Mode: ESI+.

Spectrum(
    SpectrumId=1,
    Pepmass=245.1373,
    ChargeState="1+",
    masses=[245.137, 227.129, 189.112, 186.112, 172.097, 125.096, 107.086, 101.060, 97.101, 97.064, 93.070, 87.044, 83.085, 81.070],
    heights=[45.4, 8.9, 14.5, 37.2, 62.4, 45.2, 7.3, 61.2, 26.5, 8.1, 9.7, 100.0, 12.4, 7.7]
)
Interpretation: Best ion formula, uncertain: C12H21O5+. A better scan would help confirm this. Eluted at 3.0 min.

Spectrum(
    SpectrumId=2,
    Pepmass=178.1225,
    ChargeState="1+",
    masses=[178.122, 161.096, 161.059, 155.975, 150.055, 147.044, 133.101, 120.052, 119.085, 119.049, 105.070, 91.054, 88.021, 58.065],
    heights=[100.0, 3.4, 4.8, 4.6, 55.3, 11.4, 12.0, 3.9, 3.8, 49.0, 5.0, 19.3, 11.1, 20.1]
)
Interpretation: Ion C11H16NO+, likely [M+H]+ of C11H15NO; structure open. Eluted at 3.1 min.

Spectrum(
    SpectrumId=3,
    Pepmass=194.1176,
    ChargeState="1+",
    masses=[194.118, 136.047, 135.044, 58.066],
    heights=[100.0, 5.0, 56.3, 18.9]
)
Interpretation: [M]+ of C11H16NO2; a weak lead is (4-carboxyphenyl)methyl-trimethylazanium, C[N+](C)(C)Cc1ccc(C(=O)O)cc1 or something close to it. Eluted at 3.0 min.
Possible structures for C11H16NO2 [M]+ (probability): (4-carboxyphenyl)methyl-trimethylazanium, C[N+](C)(C)Cc1ccc(C(=O)O)cc1, p=39%; (3-carboxyphenyl)methyl-trimethylazanium, C[N+](C)(C)Cc1cccc(C(=O)O)c1, p=6%; something else, p=55%

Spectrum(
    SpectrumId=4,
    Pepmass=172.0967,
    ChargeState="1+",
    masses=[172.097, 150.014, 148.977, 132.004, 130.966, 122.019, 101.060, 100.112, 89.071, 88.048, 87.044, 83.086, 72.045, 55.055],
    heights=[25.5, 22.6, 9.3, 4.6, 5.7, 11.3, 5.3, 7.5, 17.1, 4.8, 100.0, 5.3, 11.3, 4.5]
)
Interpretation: Assigned ions: 101.060 C5H9O2+, 100.112 C6H14N+, 87.044 C4H7O2+, 83.086 C6H11+, 72.045 C3H6NO+, 55.055 C4H7+. Best ion formula, uncertain: C8H14NO3+. Eluted at 2.7 min.

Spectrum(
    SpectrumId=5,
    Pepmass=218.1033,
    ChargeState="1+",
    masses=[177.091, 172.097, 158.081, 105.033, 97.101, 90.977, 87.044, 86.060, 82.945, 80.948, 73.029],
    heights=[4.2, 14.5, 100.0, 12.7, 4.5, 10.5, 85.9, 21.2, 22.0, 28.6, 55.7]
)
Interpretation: Main product ions: 158.081 C7H12NO3+, 87.044 C4H7O2+. Ion C9H16NO5+, likely [M+H]+ of C9H15NO5; structure open. Eluted at 2.7 min.

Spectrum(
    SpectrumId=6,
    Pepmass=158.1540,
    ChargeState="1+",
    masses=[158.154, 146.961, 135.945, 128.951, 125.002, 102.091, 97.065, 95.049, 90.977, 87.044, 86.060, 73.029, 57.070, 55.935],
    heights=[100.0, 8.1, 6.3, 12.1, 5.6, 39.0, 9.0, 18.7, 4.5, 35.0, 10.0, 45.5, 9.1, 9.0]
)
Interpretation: Ion C9H20NO+, likely [M+H]+ of C9H19NO; structure open. Eluted at 3.1 min.

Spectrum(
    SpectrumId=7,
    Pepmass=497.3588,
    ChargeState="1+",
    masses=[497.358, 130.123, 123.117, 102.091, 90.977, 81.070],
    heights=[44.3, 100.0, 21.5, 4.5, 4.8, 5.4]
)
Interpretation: Tentative formulas, best first: C27H49N2O6+, score 0.20. Eluted at 2.7 min.

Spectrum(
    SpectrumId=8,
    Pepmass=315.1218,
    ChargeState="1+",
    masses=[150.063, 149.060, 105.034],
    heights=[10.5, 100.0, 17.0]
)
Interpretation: Main product ions: 149.060 C9H9O2+, 105.034 C7H5O+. Likely Diethylene glycol dibenzoate, O=C(OCCOCCOC(=O)c1ccccc1)c1ccccc1 (C18H18O5, [M+H]+). Eluted at 2.9 min.
Possible structures for C18H18O5 [M+H]+ (probability): Diethylene glycol dibenzoate, O=C(OCCOCCOC(=O)c1ccccc1)c1ccccc1, p=84%; something else, p=16%

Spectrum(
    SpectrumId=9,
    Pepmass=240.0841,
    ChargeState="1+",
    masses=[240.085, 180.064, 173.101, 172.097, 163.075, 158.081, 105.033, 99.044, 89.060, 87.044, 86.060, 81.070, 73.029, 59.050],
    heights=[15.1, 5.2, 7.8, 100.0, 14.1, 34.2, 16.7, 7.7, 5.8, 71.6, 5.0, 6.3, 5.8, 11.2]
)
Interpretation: Ion C9H15NNaO5+, likely [M+Na]+ of C9H15NO5; structure open. This ion alone may not settle the call. Eluted at 2.7 min.

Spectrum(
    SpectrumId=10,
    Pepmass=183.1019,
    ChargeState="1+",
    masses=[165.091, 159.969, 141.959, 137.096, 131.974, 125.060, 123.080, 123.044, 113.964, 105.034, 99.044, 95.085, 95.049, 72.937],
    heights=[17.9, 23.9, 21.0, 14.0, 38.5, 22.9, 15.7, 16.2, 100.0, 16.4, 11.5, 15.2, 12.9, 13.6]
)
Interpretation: Ion C10H15O3+, likely [M+H]+ of C10H14O3; structure open. Much of the strong signal is not assigned to this ion. Eluted at 2.9 min.

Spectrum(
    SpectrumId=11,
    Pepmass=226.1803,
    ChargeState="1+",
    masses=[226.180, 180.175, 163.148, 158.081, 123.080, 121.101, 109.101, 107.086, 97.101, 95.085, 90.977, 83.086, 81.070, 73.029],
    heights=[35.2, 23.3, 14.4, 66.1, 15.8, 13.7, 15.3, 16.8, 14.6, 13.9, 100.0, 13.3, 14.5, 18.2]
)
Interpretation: Best ion formula, uncertain: C13H24NO2+. A better scan would help confirm this. Eluted at 2.9 min.

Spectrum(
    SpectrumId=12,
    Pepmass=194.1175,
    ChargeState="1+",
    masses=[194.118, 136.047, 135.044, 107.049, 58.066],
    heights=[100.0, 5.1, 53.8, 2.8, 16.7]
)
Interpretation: [M]+ of C11H16NO2; a weak lead is (4-carboxyphenyl)methyl-trimethylazanium, C[N+](C)(C)Cc1ccc(C(=O)O)cc1 or something close to it. Eluted at 2.7 min.
Possible structures for C11H16NO2 [M]+ (probability): (4-carboxyphenyl)methyl-trimethylazanium, C[N+](C)(C)Cc1ccc(C(=O)O)cc1, p=39%; (3-carboxyphenyl)methyl-trimethylazanium, C[N+](C)(C)Cc1cccc(C(=O)O)c1, p=6%; something else, p=55%

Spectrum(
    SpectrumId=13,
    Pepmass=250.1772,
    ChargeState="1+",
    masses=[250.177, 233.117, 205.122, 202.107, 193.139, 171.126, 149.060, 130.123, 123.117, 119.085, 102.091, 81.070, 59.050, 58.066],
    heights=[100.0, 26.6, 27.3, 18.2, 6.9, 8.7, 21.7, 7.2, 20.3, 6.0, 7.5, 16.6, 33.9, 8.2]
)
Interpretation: Best ion formula, uncertain: C15H24NO2+. A better scan would help confirm this. Eluted at 3.1 min.

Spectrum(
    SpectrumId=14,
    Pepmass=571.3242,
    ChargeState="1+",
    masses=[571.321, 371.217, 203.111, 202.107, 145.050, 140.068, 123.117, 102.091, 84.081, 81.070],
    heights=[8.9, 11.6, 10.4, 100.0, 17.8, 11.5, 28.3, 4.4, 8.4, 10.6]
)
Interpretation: Best ion formula, uncertain: C28H47N2O10+. This ion alone may not settle the call. Eluted at 3.0 min.

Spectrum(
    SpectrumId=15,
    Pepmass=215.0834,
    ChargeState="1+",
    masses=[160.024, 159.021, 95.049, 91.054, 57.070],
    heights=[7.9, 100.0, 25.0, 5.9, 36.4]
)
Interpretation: Fragment formulas: 159.021 C6H8O3P+, 91.054 C7H7+, 57.070 C4H9+. Ion C10H16O3P+, likely [M+H]+ of C10H15O3P; structure open. Eluted at 3.2 min.
Possible structures for C10H15O3P [M+H]+ (probability): tert-butyl(phenoxy)phosphinic acid, CC(C)(C)P(=O)(O)Oc1ccccc1, p=16%; (2-tert-butylphenyl) dihydrogen phosphite, CC(C)(C)c1ccccc1OP(O)O, p=4%; something else, p=80%

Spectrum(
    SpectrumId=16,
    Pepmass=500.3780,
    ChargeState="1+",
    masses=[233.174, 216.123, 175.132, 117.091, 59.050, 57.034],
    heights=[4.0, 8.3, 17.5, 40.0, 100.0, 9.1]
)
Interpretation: Assigned ions: 233.174 C12H25O4+, 216.123 C10H18NO4+, 175.132 C9H19O3+, 117.091 C6H13O2+, 59.050 C3H7O+, 57.034 C3H5O+. Likely PPG (8), CC(O)COC(C)COC(C)COC(C)COC(C)COC(C)COC(C)COC(C)CO (C24H50O9, [M+NH4]+). Class: Organooxygen compounds. Eluted at 3.1 min.
Possible structures for C24H50O9 [M+NH4]+ (probability): PPG (8), CC(O)COC(C)COC(C)COC(C)COC(C)COC(C)COC(C)COC(C)CO, p=72%; CC(O)COC(C)COC(C)COC(C)COCC(C)OCC(C)OCC(C)OCC(C)O, p=6%; something else, p=22%

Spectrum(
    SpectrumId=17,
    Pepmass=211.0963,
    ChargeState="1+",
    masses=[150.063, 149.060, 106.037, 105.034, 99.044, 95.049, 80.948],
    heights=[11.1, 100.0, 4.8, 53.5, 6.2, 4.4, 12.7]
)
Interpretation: [M+H]+ of C11H14O4; a weak lead is 2-(2-Hydroxyethoxy)ethyl benzoate, O=C(OCCOCCO)c1ccccc1 or something close to it. Eluted at 2.9 min.
Possible structures for C11H14O4 [M+H]+ (probability): 2-(2-Hydroxyethoxy)ethyl benzoate, O=C(OCCOCCO)c1ccccc1, p=43%; something else, p=57%

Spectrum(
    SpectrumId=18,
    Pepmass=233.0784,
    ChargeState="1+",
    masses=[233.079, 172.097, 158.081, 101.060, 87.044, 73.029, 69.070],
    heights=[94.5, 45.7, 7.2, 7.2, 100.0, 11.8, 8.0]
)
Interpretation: Ion C11H14NaO4+, likely [M+Na]+ of C11H14O4; structure open. A better scan would help confirm this. Eluted at 2.9 min.
Possible structures for C11H14O4 [M+Na]+ (probability): COc1ccc(CCC(=O)O)cc1OC, p=12%; something else, p=88%

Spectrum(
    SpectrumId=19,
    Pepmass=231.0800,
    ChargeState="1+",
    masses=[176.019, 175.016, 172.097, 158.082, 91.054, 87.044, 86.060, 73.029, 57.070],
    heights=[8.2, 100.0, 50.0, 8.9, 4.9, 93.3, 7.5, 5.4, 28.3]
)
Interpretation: Best ion formula, uncertain: C10H16O4P+. A better scan would help confirm this. Eluted at 3.0 min.

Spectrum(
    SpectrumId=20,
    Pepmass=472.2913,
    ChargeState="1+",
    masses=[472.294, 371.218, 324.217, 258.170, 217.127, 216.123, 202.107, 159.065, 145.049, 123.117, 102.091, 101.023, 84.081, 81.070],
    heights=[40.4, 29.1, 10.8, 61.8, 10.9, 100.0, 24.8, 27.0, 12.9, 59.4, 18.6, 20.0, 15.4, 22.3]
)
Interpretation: Ion formula C24H42NO8+; adduct and structure open. A better scan would help confirm this. Eluted at 2.8 min.

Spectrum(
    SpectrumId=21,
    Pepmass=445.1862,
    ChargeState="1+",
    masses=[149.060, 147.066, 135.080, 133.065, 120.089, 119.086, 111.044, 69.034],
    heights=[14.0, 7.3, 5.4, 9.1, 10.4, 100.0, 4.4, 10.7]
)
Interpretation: Ion C24H29O8+, likely [M+H]+ of C24H28O8; structure open. Eluted at 3.0 min.

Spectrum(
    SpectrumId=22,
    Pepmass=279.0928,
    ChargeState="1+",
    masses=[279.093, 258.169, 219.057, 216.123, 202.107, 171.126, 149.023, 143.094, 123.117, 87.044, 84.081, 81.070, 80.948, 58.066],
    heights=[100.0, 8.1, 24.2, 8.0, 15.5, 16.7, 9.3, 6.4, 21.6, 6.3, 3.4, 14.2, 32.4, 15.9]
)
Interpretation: By mass alone: 87.044 C4H7O2+, 84.081 C5H10N+, 58.066 C3H8N+. Eluted at 3.0 min.

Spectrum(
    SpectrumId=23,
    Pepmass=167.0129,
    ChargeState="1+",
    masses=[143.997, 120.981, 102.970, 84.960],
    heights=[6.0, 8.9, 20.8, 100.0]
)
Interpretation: Likely inorganic or metal-containing ion. Eluted at 3.1 min.

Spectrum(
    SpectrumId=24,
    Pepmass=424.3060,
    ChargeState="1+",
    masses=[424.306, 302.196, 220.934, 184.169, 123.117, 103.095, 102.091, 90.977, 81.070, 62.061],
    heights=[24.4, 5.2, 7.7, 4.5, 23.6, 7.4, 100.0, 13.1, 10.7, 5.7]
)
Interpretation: Fragments: 123.117 C9H15+, 102.091 C5H12NO+. Ion C24H42NO5+, likely [M+H]+ of C24H41NO5; structure open. Eluted at 3.1 min.

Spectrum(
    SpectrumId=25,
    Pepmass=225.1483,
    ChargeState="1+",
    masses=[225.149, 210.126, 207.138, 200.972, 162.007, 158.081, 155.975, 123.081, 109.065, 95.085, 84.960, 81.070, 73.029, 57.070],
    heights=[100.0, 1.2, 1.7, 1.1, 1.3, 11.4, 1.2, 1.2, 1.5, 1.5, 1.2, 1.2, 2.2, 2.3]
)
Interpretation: Ion formula C13H21O3+; adduct and structure open. A better scan would help confirm this. Eluted at 3.2 min.

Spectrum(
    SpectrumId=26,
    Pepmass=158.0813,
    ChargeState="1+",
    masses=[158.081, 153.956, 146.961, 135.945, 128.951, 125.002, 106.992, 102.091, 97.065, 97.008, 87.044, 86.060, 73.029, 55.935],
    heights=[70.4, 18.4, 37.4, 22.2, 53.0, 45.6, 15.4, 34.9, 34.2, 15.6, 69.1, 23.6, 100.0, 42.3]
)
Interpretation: Best ion formula, uncertain: C7H12NO3+. Eluted at 2.7 min.

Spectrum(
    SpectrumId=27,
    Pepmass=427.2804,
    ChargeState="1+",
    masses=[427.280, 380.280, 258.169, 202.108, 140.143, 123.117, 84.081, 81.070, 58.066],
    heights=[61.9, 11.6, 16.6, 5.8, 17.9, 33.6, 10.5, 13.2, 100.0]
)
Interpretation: Fragment formulas: 140.143 C9H18N+, 123.117 C9H15+, 58.066 C3H8N+. Ion C22H39N2O6+, likely [M+H]+ of C22H38N2O6; structure open. Eluted at 3.0 min.

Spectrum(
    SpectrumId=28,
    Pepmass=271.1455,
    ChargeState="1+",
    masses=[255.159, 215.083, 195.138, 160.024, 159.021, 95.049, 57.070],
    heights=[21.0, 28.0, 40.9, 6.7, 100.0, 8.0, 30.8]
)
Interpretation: Ion C14H24O3P+, likely [M+H]+ of C14H23O3P; structure open. Class: Benzene and substituted derivatives. Eluted at 3.2 min.
Possible structures for C14H23O3P [M+H]+ (probability): bis(2-methylpropyl) phenyl phosphite, CC(C)COP(OCC(C)C)Oc1ccccc1, p=5%; dibutyl phenyl phosphite, CCCCOP(OCCCC)Oc1ccccc1, p=5%; something else, p=90%

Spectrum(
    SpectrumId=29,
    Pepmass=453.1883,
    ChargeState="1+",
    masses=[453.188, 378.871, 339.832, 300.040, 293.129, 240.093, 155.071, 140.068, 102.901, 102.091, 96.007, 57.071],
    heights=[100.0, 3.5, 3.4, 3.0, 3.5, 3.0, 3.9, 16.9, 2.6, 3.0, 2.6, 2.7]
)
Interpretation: Best ion formula, uncertain: C24H30NaO7+. This ion alone may not settle the call. Eluted at 3.0 min.

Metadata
Mass spectrometer: Q Exactive
Study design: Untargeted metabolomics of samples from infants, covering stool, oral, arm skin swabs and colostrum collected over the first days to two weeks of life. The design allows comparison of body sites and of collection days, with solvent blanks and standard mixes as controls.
Run type: blank
Method: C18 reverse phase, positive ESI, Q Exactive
